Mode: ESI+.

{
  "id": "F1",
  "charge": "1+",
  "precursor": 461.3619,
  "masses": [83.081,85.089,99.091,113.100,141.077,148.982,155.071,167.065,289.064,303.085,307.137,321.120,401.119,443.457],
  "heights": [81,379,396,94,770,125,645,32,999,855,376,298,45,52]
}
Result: By mass alone: 141.077 C5H9N4O+, 99.091 C5H11N2+. Formula: undetermined. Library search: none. Eluted at 23.2 min.

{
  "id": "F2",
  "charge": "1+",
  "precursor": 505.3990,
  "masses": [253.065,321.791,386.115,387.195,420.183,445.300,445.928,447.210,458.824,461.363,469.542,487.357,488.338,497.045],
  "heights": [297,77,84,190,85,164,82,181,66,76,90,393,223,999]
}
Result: Tentative composition C30H53N2O4+. A better scan would help confirm this. Eluted at 22.4 min.

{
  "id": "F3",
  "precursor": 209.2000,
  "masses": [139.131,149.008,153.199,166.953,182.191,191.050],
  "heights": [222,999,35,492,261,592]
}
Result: Tentative composition C13H25N2+. A better scan would help confirm this. Much of the strong signal is not assigned to this ion. Eluted at 22.7 min.

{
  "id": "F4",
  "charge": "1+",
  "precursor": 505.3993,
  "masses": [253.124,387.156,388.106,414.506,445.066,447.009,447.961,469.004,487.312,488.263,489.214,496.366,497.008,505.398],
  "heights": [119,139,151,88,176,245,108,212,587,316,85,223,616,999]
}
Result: Tentative composition C30H53N2O4+. A better scan would help confirm this. Much of the strong signal is not assigned to this ion. Eluted at 21.1 min.

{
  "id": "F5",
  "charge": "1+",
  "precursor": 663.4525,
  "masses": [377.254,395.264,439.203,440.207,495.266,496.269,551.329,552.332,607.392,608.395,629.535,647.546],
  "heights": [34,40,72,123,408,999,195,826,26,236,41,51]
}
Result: [M+H]+ of C42H63O4P, probably Tris(2,4-di-tert-butylphenyl)phosphate, CC(C)(C)c1ccc(OP(=O)(Oc2ccc(C(C)(C)C)cc2C(C)(C)C)Oc2ccc(C(C)(C)C)cc2C(C)(C)C)c(C(C)(C)C)c1. Eluted at 21.2 min.

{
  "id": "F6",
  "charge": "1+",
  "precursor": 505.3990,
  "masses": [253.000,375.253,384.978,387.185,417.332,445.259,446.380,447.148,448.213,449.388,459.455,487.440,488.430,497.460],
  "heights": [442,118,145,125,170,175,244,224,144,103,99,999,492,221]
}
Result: Tentative composition C30H53N2O4+. A better scan would help confirm this. Much of the strong signal is not assigned to this ion. Eluted at 23.1 min.

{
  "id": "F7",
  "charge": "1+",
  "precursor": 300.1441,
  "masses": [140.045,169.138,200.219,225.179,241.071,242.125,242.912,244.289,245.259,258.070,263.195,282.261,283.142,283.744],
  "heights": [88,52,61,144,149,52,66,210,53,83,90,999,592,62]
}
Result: Neutral losses: C3H9N to 241.071. By mass alone: 140.045 C5H6N3O2+. Formula: undetermined. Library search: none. Eluted at 21.3 min.

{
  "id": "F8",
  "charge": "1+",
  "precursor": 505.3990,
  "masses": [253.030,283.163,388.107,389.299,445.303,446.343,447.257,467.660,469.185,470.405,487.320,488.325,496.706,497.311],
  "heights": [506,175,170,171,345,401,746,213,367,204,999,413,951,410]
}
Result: Tentative composition C30H53N2O4+. A better scan would help confirm this. Eluted at 22.3 min.

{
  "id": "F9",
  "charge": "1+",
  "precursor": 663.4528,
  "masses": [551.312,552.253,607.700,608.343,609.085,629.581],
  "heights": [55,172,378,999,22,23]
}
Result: The ion is C42H64O4P+. A better scan would help confirm this. Much of the strong signal is not assigned to this ion. Eluted at 21.1 min.

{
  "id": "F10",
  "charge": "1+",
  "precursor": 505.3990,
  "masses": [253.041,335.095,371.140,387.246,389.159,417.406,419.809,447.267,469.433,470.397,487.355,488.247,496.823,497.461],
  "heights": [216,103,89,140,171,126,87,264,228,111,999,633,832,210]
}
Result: Tentative composition C30H53N2O4+. A better scan would help confirm this. Much of the strong signal is not assigned to this ion. Eluted at 21.4 min.

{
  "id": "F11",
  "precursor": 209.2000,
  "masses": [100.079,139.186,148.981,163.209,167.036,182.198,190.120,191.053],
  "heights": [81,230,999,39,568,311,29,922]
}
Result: Tentative composition C13H25N2+. A better scan would help confirm this. Much of the strong signal is not assigned to this ion. Eluted at 21.5 min.

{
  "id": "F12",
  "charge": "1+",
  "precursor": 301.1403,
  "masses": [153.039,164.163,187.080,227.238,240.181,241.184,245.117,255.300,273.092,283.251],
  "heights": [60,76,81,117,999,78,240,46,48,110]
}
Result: Tentative composition C16H22NaO4+. This ion alone may not settle the call. Eluted at 22.5 min.

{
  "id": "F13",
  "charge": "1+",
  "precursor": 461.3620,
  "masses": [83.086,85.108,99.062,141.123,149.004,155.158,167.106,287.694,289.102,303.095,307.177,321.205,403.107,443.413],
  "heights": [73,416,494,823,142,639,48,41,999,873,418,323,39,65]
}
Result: The ion is C29H49O4+. A better scan would help confirm this. Much of the strong signal is not assigned to this ion. Eluted at 22.9 min.

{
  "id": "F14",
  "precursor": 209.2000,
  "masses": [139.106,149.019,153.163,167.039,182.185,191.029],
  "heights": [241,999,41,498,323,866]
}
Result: Tentative composition C13H25N2+. A better scan would help confirm this. Much of the strong signal is not assigned to this ion. Eluted at 23.1 min.

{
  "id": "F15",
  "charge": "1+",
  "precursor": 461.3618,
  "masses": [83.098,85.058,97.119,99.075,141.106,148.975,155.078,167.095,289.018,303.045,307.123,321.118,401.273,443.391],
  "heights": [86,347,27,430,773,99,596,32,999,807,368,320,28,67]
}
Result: Tentative composition C29H49O4+. A better scan would help confirm this. Much of the strong signal is not assigned to this ion. Eluted at 22.7 min.

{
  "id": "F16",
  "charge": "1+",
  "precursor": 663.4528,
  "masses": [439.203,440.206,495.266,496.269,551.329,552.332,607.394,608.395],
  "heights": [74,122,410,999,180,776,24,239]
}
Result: [M+H]+ of C42H63O4P, probably Tris(2,4-di-tert-butylphenyl)phosphate, CC(C)(C)c1ccc(OP(=O)(Oc2ccc(C(C)(C)C)cc2C(C)(C)C)Oc2ccc(C(C)(C)C)cc2C(C)(C)C)c(C(C)(C)C)c1. Eluted at 21.1 min.

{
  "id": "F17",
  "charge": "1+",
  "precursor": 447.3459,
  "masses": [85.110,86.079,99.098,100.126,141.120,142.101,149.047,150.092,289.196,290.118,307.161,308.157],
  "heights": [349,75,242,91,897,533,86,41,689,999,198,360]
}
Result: Tentative composition C28H47O4+. A better scan would help confirm this. Much of the strong signal is not assigned to this ion. Eluted at 22.7 min.

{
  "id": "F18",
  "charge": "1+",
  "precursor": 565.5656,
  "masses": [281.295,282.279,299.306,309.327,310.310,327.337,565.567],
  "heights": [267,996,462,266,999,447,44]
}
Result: Likely N-[2-(hexadecanoylamino)ethyl]octadecanamide, CCCCCCCCCCCCCCCCCC(=O)NCCNC(=O)CCCCCCCCCCCCCCC or a close isomer (C36H72N2O2, [M+H]+). Likely class: Fatty Acyls. Confidence 0.73. Eluted at 22.9 min.
Annotated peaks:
281.295 = C18H37N2+
282.279 = C18H36NO+
299.306 = C18H39N2O+
309.327 = C20H41N2+
310.310 = C20H40NO+
327.337 = C20H43N2O+
565.567 = C36H73N2O2+ (precursor)
Structure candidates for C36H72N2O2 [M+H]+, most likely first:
N-[2-(hexadecanoylamino)ethyl]octadecanamide, CCCCCCCCCCCCCCCCCC(=O)NCCNC(=O)CCCCCCCCCCCCCCC, p=0.73
something else, p=0.27

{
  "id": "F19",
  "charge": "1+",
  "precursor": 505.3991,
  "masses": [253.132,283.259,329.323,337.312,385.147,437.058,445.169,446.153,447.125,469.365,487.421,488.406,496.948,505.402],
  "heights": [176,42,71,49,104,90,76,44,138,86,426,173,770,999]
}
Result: Tentative composition C30H53N2O4+. A better scan would help confirm this. Eluted at 22.6 min.

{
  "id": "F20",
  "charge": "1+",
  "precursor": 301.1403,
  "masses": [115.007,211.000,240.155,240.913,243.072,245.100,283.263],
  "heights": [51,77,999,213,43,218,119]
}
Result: The ion is C16H22NaO4+. This ion alone may not settle the call. Eluted at 23.0 min.

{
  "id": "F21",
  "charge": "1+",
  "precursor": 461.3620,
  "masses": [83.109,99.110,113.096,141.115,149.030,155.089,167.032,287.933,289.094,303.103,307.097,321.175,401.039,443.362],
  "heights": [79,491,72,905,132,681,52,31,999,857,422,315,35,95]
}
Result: Tentative composition C29H49O4+. A better scan would help confirm this. Much of the strong signal is not assigned to this ion. Eluted at 22.2 min.

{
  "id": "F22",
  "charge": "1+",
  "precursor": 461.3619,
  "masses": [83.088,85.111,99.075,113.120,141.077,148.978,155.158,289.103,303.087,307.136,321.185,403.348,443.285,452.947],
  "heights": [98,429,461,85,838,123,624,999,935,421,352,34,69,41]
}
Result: Tentative composition C29H49O4+. A better scan would help confirm this. Much of the strong signal is not assigned to this ion. Eluted at 21.6 min.

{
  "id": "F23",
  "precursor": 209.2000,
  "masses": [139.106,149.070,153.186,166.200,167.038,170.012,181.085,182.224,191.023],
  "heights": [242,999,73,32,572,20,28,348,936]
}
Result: Tentative composition C13H25N2+. A better scan would help confirm this. Much of the strong signal is not assigned to this ion. Eluted at 22.5 min.

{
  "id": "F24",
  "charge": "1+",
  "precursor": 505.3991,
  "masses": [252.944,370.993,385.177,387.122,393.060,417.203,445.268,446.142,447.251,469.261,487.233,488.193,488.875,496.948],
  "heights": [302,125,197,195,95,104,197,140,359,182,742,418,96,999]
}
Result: Tentative composition C30H53N2O4+. A better scan would help confirm this. Much of the strong signal is not assigned to this ion. Eluted at 21.6 min.

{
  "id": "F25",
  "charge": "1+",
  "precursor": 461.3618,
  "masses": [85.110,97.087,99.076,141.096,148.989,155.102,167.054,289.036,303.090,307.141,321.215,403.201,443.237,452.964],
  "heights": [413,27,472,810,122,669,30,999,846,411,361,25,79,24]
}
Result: The ion is C29H49O4+. A better scan would help confirm this. Much of the strong signal is not assigned to this ion. Eluted at 21.9 min.

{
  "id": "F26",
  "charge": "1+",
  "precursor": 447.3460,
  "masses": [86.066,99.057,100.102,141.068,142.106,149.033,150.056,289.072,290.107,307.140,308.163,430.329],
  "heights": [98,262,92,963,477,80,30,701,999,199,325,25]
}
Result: Tentative composition C28H47O4+. A better scan would help confirm this. Much of the strong signal is not assigned to this ion. Eluted at 22.3 min.

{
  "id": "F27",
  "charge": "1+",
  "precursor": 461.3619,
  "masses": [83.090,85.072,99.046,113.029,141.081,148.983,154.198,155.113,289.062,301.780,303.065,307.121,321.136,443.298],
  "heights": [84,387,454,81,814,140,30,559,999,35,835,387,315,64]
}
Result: The ion is C29H49O4+. A better scan would help confirm this. Much of the strong signal is not assigned to this ion. Eluted at 23.0 min.

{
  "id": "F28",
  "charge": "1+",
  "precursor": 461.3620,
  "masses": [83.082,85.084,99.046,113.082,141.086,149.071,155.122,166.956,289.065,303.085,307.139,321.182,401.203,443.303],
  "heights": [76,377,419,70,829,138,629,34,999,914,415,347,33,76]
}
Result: Tentative composition C29H49O4+. A better scan would help confirm this. Much of the strong signal is not assigned to this ion. Eluted at 22.5 min.

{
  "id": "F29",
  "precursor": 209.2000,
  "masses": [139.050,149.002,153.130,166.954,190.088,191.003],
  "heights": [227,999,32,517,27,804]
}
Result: Tentative composition C13H25N2+. A better scan would help confirm this. Much of the strong signal is not assigned to this ion. Eluted at 21.8 min.

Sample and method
Acquired on: LTQ Velos ETD
Method: LC-MS/MS lipidomics, positive mode
Run type: blank
Project: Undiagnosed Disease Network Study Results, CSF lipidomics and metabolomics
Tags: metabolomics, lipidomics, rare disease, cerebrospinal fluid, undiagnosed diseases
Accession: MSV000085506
